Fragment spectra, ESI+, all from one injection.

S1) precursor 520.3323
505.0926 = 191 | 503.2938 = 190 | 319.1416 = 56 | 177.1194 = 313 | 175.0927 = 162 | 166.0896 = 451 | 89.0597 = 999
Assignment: Likely undecaethylene glycol, OCCOCCOCCOCCOCCOCCOCCOCCOCCOCCOCCO (C22H46O12, [M+NH4]+). Observed at 4.2 min.

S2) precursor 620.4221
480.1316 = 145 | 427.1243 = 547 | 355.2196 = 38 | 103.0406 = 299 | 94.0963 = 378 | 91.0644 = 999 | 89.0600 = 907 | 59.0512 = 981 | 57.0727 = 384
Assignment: Tentative composition C28H62NO13+. A better scan would help confirm this. Some main peaks are unassigned, so the spectrum may be mixed. Observed at 4.2 min.

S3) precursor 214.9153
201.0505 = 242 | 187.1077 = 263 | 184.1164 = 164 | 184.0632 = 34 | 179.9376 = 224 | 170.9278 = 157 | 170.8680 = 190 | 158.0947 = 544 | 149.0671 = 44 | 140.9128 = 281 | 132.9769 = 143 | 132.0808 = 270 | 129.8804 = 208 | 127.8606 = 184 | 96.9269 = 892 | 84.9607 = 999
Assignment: Likely inorganic or metal-containing ion. Observed at 4.2 min.

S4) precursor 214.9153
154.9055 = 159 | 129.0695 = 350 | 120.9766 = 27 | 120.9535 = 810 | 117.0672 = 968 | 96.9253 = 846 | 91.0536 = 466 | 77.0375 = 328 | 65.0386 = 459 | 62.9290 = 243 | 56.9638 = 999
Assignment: Likely inorganic or metal-containing ion. A better scan would help confirm this. Observed at 4.3 min.

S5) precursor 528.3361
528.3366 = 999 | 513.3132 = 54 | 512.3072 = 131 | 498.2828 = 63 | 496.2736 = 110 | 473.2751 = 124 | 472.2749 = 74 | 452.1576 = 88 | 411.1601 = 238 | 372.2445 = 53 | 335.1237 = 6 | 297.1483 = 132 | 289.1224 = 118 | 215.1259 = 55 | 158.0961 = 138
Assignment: Tentative composition C37H42N3+. A better scan would help confirm this. Observed at 4.2 min.

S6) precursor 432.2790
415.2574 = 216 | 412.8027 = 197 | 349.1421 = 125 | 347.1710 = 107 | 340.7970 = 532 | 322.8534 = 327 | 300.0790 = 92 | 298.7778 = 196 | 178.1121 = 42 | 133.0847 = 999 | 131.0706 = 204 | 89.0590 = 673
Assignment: Tentative composition C18H42NO10+. A better scan would help confirm this. Observed at 4.2 min.

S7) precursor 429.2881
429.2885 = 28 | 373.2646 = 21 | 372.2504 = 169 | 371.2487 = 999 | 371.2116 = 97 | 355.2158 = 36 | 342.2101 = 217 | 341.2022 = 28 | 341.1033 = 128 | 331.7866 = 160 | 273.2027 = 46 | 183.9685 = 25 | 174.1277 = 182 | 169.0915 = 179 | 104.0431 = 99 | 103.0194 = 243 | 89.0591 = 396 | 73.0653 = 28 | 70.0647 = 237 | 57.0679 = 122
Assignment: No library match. No formula scored well. Fragments with one fitting formula: 174.1277 C12H16N+, 70.0647 C4H8N+. Commonly read as 70.0647 (proline immonium), though other structures fit. Observed at 4.2 min.

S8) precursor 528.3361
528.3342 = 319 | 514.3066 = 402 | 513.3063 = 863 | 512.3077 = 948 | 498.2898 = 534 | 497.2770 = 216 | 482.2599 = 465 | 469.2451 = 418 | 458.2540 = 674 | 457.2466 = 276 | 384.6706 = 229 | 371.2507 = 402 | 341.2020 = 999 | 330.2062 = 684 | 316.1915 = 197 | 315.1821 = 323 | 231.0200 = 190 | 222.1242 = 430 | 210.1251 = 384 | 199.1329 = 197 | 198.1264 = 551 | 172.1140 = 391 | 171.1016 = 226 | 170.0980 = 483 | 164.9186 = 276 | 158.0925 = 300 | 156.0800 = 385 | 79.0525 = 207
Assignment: Tentative composition C37H42N3+. A better scan would help confirm this. Some main peaks are unassigned, so the spectrum may be mixed. Observed at 4.2 min.

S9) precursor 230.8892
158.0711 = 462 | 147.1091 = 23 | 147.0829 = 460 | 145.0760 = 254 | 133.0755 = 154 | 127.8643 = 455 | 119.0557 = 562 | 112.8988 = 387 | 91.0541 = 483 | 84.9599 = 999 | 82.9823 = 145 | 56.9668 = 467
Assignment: Likely inorganic or metal-containing ion. A better scan would help confirm this. Observed at 4.1 min.

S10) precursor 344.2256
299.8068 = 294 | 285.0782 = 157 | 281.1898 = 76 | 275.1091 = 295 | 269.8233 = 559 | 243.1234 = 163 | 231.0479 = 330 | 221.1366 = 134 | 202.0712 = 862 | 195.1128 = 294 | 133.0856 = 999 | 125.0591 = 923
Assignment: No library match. No formula scored well. Fragments with one fitting formula: 133.0856 C6H13O3+, 125.0591 C7H9O2+. Commonly read as 133.0856 (polyethylene glycol unit), though other structures fit. Observed at 4.1 min.

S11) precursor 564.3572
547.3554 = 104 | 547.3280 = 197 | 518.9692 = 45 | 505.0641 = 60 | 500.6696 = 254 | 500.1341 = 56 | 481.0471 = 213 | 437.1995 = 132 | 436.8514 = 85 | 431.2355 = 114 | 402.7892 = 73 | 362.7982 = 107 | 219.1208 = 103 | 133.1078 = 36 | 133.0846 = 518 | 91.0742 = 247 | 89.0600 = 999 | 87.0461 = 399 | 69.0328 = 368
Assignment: [M+NH4]+ of C24H50O13; best candidate, uncertain: dodecaethylene glycol, OCCOCCOCCOCCOCCOCCOCCOCCOCCOCCOCCOCCO. Observed at 4.2 min.

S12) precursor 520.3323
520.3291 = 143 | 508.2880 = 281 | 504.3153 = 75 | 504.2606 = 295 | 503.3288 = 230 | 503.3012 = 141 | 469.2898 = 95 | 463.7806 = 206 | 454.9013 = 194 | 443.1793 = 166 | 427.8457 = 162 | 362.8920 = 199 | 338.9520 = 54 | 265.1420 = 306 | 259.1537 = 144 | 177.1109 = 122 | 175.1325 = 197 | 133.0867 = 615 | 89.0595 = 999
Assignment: Likely undecaethylene glycol, OCCOCCOCCOCCOCCOCCOCCOCCOCCOCCOCCO (C22H46O12, [M+NH4]+). Observed at 4.2 min.

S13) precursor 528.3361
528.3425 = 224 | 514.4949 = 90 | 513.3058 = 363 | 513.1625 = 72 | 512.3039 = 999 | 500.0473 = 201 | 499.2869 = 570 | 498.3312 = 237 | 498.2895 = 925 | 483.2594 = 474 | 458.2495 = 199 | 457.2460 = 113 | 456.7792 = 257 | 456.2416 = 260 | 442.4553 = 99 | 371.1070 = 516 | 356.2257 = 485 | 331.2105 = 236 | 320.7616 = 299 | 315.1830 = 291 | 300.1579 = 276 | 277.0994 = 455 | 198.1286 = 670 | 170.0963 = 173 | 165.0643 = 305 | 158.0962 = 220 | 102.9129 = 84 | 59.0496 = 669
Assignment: Tentative composition C37H42N3+. A better scan would help confirm this. Observed at 4.2 min.

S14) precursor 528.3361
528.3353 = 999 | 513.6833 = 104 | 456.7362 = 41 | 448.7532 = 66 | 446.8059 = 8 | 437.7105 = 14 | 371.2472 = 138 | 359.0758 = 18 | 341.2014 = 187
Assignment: Tentative composition C37H42N3+. A better scan would help confirm this. Observed at 4.2 min.
Assigned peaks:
- 341.2014: C24H25N2+ (loss of C13H17N)
- 371.2472: C26H31N2+ (loss of C11H11N)
- 528.3353: C37H42N3+ precursor

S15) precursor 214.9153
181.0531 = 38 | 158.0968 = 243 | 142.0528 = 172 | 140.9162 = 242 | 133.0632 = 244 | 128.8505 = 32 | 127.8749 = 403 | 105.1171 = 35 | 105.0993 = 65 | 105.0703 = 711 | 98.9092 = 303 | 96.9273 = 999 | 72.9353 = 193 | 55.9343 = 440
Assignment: Likely inorganic or metal-containing ion. A better scan would help confirm this. Observed at 4.3 min.

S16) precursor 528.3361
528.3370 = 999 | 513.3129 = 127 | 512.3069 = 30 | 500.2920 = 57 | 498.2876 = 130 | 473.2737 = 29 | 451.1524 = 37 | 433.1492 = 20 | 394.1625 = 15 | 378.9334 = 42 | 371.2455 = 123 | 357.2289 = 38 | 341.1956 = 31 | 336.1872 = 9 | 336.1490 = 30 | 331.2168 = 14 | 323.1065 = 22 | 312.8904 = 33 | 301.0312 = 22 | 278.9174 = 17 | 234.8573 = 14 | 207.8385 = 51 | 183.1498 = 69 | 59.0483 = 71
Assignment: Tentative composition C37H42N3+. A better scan would help confirm this. Observed at 4.2 min.

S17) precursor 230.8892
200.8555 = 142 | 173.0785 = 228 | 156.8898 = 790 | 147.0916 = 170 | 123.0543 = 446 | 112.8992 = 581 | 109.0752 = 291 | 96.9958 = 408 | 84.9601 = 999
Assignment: Likely inorganic or metal-containing ion. A better scan would help confirm this. Observed at 4.1 min.

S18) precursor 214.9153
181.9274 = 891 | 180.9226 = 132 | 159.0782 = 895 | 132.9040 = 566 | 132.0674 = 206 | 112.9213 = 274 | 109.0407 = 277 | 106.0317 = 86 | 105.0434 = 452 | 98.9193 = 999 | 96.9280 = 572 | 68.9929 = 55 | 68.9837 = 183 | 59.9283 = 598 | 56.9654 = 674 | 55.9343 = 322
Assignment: Likely inorganic or metal-containing ion. Observed at 4.1 min.

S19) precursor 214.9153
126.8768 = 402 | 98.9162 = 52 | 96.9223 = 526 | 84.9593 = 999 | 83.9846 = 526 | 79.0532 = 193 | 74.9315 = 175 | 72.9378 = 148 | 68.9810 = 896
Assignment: Likely inorganic or metal-containing ion. Observed at 4.1 min.

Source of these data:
Sample origin: Tolypocladium inflatum
MS platform: 6545 Q-TOF LC/MS
Preparation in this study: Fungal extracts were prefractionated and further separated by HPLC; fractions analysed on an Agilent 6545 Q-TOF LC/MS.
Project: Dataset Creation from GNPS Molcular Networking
